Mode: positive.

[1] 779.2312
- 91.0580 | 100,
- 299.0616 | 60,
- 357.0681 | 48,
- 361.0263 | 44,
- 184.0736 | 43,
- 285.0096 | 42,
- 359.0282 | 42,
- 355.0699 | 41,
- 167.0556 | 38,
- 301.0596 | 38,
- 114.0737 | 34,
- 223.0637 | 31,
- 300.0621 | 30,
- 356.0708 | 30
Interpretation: No confident formula. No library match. tR 539 s.

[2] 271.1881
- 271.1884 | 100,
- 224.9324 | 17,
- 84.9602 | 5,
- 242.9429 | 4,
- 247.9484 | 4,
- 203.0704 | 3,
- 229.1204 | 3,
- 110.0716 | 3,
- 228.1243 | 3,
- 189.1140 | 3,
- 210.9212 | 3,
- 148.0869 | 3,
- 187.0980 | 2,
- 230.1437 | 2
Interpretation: Low-mass fragments fit 148.0869 C8H10N3+, 110.0716 C5H8N3+. No confident formula. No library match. tR 756 s.

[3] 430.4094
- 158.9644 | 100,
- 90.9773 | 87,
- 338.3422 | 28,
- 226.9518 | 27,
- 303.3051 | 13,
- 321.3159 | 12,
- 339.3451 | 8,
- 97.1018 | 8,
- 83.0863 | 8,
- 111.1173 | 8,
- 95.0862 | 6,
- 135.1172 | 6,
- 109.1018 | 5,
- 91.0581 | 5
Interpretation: Low-mass fragments fit 135.1172 C10H15+, 111.1173 C8H15+, 109.1018 C8H13+, 97.1018 C7H13+, 95.0862 C7H11+, 83.0863 C6H11+. No confident formula. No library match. tR 552 s.

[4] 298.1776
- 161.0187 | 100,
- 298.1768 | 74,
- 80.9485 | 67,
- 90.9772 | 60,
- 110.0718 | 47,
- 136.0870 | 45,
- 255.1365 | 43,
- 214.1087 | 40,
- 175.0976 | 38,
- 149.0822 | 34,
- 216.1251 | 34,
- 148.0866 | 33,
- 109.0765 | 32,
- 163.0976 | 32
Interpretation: Low-mass fragments fit 136.0870 C7H10N3+, 110.0718 C5H8N3+, 109.0765 C6H9N2+. No confident formula. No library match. tR 587 s.

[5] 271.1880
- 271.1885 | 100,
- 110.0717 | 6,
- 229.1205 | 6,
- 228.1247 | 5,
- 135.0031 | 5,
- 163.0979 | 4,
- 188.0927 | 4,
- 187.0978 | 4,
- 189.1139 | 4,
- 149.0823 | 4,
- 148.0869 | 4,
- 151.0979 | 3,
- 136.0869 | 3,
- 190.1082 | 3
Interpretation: Low-mass fragments fit 148.0869 C8H10N3+, 136.0869 C7H10N3+, 110.0717 C5H8N3+. No confident formula. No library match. tR 666 s.

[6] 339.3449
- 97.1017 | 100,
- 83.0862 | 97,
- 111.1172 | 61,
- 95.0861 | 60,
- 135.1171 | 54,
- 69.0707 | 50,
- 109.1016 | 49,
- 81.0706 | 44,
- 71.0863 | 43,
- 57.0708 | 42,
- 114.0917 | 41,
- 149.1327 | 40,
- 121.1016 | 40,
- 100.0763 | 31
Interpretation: [M+H]+ of FA 22:1 amide, C22H43NO. What was isolated is the M+1 isotope of that ion. tR 715 s.

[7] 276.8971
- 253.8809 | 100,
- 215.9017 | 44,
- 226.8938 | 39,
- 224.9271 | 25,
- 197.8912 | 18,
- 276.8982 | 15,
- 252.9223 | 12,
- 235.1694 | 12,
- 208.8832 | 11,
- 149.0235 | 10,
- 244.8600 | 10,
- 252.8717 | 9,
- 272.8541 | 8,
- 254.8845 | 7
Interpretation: Likely inorganic or metal-containing ion. tR 900 s.

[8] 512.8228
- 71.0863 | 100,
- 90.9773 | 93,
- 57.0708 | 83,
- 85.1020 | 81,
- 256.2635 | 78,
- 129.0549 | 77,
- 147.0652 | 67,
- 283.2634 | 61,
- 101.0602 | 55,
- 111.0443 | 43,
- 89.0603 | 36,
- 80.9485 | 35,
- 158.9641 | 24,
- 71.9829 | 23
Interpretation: Low-mass fragments fit 129.0549 C6H9O3+, 111.0443 C6H7O2+, 101.0602 C5H9O2+, 89.0603 C4H9O2+, 85.1020 C6H13+, 71.0863 C5H11+. No confident formula. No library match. tR 523 s.

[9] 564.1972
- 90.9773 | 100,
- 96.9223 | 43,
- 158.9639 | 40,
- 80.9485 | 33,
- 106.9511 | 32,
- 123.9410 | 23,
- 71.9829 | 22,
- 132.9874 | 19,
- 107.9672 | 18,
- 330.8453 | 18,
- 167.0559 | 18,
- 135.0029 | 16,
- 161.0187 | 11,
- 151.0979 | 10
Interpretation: No confident formula. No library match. tR 613 s.

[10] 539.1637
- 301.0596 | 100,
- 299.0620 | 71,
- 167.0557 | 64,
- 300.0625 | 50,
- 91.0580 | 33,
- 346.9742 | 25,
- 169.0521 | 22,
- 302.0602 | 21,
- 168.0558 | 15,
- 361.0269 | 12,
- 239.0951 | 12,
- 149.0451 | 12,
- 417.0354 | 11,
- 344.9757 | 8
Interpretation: Low-mass fragments fit 168.0558 C10H6N3+, 149.0451 C5H9O5+. No confident formula. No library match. tR 612 s.

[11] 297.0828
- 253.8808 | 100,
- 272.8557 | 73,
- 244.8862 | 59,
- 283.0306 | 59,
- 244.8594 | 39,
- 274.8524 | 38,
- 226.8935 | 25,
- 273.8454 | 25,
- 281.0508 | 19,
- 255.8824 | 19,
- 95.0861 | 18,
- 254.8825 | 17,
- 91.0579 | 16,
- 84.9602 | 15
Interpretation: Low-mass fragments fit 95.0861 C7H11+. No confident formula. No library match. tR 901 s.

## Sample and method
Mass spectrometer: Q Exactive Plus
Run type: pooled QC
Title: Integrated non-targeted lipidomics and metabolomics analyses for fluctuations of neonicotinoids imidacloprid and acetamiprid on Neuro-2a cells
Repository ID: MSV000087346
